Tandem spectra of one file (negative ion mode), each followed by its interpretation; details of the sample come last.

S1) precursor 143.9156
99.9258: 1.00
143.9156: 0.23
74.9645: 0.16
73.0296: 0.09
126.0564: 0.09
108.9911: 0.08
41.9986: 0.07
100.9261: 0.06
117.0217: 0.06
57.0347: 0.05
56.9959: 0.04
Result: Neutral losses: CO2 to 99.9258. RT 6.1 min. CE 30.

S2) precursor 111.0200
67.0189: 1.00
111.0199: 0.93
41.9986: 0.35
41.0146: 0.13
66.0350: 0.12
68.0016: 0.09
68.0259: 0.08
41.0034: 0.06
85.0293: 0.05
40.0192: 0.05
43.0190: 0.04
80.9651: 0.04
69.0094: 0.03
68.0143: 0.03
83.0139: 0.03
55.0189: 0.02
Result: Likely formula C4H4N2O2 ([M-H]-, ion C4H3N2O2-). The spectrum may be mixed. RT 6.0 min. CE 30.

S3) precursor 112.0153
41.9985: 1.00 (CNO-)
67.0190: 0.92
41.0146: 0.54
112.0145: 0.46 (C3H2N3O2- (precursor))
68.9956: 0.39
68.0017: 0.30 (C2N2O-•)
69.0094: 0.12 (C2HN2O-)
Result: Likely formula C3H3N3O2 ([M-H]-, ion C3H2N3O2-). Estimated probability 0.86. The spectrum may be mixed. RT 6.1 min. CE 30.
Ranked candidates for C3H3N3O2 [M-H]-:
2-amino-1H-imidazole-4,5-dione, NC1=NC(=O)C(=O)N1: 18%
1H-1,3,5-triazine-2,4-dione, O=c1nc[nH]c(=O)[nH]1: 10%
2H-1,2,4-triazine-3,5-dione, O=c1cn[nH]c(=O)[nH]1: 6%
none of these: 66%

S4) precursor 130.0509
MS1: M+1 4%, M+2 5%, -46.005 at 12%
130.0510: 1.00 (C5H8NO3- (precursor))
128.0352: 0.26
85.0297: 0.16 (C4H5O2-)
58.0300: 0.08 (C2H4NO-)
113.0360: 0.08
88.0407: 0.07 (C3H6NO2-)
58.9940: 0.06
114.0202: 0.06 (C4H4NO3-)
71.0140: 0.06 (C3H3O2-)
73.0297: 0.05 (C3H5O2-)
115.0656: 0.05
112.0400: 0.04 (C5H6NO2-)
41.9986: 0.04 (CNO-)
42.0097: 0.04
Result: Ion formula C5H8NO3-; adduct and structure open. Estimated probability 1.00. RT 6.0 min. CE 30.

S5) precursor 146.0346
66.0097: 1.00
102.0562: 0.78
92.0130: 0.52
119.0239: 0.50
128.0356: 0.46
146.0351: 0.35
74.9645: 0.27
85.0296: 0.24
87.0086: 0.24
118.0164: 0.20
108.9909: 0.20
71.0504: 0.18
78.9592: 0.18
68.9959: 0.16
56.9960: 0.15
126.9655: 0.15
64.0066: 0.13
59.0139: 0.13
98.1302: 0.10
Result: Neutral losses: HCN to 119.0239. Low-mass fragments fit 87.0086 C3H3O3-, 85.0296 C4H5O2-. RT 6.1 min. CE 30.

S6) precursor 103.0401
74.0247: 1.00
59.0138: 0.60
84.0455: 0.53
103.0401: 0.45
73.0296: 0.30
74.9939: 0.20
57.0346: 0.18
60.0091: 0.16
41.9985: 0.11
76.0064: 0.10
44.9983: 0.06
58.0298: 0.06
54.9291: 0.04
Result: Ion formula C4H7O3-; adduct and structure open. The spectrum may be mixed. RT 6.1 min. CE 30.

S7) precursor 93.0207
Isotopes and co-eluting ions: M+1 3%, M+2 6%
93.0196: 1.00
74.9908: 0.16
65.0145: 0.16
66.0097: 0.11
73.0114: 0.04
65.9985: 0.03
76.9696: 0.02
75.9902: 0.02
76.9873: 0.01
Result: Likely formula C3H2N4 ([M-H]-, ion C3HN4-). RT 6.1 min. CE 30.

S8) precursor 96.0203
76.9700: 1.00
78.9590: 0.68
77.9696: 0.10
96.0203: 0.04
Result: Reads as inorganic or metal-containing ion. Estimated probability 0.80. The spectrum may be mixed. RT 6.1 min. CE 30.

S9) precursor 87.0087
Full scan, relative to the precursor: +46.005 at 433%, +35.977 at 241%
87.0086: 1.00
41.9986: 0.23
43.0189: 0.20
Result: Ion formula C3H3O3-; adduct and structure open. RT 6.1 min. CE 30.

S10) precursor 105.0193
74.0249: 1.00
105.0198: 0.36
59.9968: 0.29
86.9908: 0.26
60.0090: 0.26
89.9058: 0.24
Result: Ion formula probably C3H5O4-. Some main peaks are unassigned, so the spectrum may be mixed. The spectrum may be mixed. RT 6.0 min. CE 30.

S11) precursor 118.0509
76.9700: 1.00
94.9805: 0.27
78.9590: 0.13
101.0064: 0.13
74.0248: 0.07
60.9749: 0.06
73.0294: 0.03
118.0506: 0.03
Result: Ion formula probably C4H8NO3-. Some main peaks are unassigned, so the spectrum may be mixed. The spectrum may be mixed. RT 6.1 min. CE 30.

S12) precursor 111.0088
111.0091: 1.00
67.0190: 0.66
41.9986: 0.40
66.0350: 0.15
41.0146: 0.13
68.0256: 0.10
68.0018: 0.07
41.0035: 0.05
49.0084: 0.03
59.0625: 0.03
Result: Likely formula C5H4O3 ([M-H]-, ion C5H3O3-). The spectrum may be mixed. RT 6.1 min. CE 30.

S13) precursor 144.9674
144.9673: 1.00 (C3HClF3O- (precursor))
99.9257: 0.56
74.9643: 0.53 (C2ClO-)
108.9906: 0.46 (C3F3O-)
66.0099: 0.30
56.9959: 0.30 (F3-)
68.9958: 0.24 (CF3-)
87.0089: 0.16
71.0505: 0.14
117.0209: 0.10
128.0351: 0.09
Result: Ion formula C3HClF3O-; adduct and structure open. Estimated probability 0.97. The spectrum may be mixed. RT 6.1 min. CE 30.

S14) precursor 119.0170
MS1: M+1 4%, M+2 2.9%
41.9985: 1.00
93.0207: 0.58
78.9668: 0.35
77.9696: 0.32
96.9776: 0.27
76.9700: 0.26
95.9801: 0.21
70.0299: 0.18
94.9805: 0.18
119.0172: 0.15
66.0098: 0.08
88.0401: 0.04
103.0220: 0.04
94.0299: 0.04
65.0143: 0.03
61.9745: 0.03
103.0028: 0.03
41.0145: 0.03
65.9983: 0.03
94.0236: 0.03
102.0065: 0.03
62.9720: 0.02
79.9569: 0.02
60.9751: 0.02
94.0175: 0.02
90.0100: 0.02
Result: Neutral losses: C3H6 to 76.9700. RT 6.1 min. CE 30.

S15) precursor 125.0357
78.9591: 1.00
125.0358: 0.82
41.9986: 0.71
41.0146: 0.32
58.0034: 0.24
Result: Ion formula C5H5N2O2-; adduct and structure open. The spectrum may be mixed. RT 6.0 min. CE 30.

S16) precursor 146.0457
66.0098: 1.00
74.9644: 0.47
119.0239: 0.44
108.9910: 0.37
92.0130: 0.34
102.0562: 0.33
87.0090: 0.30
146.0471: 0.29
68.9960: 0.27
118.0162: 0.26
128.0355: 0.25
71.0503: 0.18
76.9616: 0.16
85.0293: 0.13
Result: Neutral losses: CO2 to 102.0562, 3 H2O to 92.0130. Low-mass fragments fit 128.0355 C5H6NO3-, 102.0562 C4H8NO2-, 87.0090 C3H3O3-, 85.0293 C4H5O2-, 71.0503 C4H7O-. The spectrum may be mixed. RT 6.1 min. CE 30.

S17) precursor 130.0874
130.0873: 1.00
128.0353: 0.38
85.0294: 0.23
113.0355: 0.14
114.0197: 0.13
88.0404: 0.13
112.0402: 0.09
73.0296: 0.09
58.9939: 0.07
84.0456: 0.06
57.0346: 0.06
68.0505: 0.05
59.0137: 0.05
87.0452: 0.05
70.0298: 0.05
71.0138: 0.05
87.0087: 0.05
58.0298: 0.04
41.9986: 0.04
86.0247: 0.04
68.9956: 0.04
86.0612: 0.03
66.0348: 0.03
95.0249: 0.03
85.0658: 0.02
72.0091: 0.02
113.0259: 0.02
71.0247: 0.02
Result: Neutral losses: C3H6 to 88.0404, C2H7N to 85.0294. Low-mass fragments fit 88.0404 C3H6NO2-, 87.0452 C4H7O2-, 86.0612 C4H8NO-, 86.0247 C3H4NO2-, 85.0658 C5H9O-, 85.0294 C4H5O2-, 84.0456 C4H6NO-, 73.0296 C3H5O2-, 72.0091 C2H2NO2-, 71.0138 C3H3O2-, 70.0298 C3H4NO-, 68.0505 C4H6N-, 59.0137 C2H3O2-, 58.0298 C2H4NO-, 57.0346 C3H5O-. The spectrum may be mixed. RT 6.1 min. CE 30.

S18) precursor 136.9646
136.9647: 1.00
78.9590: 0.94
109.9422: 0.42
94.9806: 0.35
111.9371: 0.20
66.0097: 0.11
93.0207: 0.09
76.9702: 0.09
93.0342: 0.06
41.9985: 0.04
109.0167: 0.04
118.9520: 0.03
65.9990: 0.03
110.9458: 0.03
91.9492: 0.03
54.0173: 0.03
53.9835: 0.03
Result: Reads as inorganic or metal-containing ion. Estimated probability 0.80. The spectrum may be mixed. RT 6.1 min. CE 30.

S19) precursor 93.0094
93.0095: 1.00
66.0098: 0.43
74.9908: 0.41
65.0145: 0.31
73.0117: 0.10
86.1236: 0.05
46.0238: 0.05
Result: Likely formula C4H2N2O ([M-H]-, ion C4HN2O-). The spectrum may be mixed. RT 6.1 min. CE 30.

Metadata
MS platform: Thermo Orbitrap Exploris 120
Run type: pooled QC
Sample: material: Tumor cells; chromatography: HILIC; ACQUITY UPLC BEH Amide (150 x 2.1 mm, 1.7 μm)
Data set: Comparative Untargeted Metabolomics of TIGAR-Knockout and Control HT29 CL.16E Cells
